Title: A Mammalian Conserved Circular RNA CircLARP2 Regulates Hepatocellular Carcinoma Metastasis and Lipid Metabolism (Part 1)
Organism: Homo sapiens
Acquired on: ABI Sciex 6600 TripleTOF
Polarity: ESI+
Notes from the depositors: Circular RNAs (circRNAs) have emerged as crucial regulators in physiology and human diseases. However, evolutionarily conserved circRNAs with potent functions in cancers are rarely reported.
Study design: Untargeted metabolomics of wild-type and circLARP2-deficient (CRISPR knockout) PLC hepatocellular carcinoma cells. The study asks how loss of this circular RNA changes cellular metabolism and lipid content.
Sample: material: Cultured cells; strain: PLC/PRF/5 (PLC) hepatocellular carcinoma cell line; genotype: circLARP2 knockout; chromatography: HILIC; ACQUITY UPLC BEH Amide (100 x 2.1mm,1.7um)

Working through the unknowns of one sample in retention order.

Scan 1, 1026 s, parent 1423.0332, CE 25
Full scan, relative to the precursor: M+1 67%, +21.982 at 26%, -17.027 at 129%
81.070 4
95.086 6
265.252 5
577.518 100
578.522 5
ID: Composition C77H150NO17P2+; not identified further. Much of the strong signal is not assigned to this ion.

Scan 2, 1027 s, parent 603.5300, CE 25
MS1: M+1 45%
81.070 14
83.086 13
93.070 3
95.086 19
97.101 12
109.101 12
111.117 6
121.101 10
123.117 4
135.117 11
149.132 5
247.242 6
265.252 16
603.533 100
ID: By mass alone: 149.132 C11H17+, 135.117 C10H15+, 123.117 C9H15+, 121.101 C9H13+, 111.117 C8H15+, 109.101 C8H13+, 97.101 C7H13+, 95.086 C7H11+, 93.070 C7H9+, 83.086 C6H11+, 81.070 C6H9+. Formula: undetermined. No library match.

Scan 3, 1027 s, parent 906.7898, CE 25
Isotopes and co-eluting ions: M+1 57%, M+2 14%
81.070 60 C6H9+
83.086 41 C6H11+
88.112 77 C5H14N+
95.086 58 C7H11+
109.101 36 C8H13+
311.235 60
312.238 37
577.517 46
578.521 82
621.484 45
622.488 74
623.495 96
648.507 61
649.511 100
ID: Tentative composition C59H104NO5+. This ion alone may not settle the call.

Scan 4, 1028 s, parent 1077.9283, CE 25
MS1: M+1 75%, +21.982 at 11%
86.097 4 C5H12N+
184.073 100 C5H15NO4P+
ID: Tentative composition C65H126N2O7P+.

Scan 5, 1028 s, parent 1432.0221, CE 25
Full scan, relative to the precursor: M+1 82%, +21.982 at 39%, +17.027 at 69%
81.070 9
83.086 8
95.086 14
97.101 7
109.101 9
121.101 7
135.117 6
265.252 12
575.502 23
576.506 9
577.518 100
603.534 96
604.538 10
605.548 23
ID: Composition C79H149O17P2+; not identified further. Much of the strong signal is not assigned to this ion.

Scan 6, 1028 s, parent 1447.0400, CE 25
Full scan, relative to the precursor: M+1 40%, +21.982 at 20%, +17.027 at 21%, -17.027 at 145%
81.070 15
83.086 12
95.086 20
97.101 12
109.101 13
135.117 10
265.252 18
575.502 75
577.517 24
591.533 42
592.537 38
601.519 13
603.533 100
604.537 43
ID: Tentative composition C79H150NO17P2+. This ion alone may not settle the call. Much of the strong signal is not assigned to this ion.

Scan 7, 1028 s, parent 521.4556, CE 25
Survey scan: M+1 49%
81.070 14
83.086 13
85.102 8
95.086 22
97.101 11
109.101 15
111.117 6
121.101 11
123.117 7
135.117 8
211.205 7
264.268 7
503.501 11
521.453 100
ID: Tentative formulas, best first: C33H61O4+, score 0.88. Assuming C33H61O4+: main product ions: 211.205 C14H27O+, 135.117 C10H15+, 123.117 C9H15+, 121.101 C9H13+, 111.117 C8H15+, 109.101 C8H13+, 97.101 C7H13+, 95.086 C7H11+, 85.102 C6H13+, 83.086 C6H11+, 81.070 C6H9+. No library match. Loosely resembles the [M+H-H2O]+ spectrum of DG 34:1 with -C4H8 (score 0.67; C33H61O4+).

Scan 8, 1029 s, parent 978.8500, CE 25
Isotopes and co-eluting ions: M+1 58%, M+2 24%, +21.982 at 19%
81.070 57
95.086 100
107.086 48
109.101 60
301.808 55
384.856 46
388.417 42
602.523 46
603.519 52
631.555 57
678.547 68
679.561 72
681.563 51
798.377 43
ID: Tentative composition C63H112NO6+. A better scan would help confirm this.
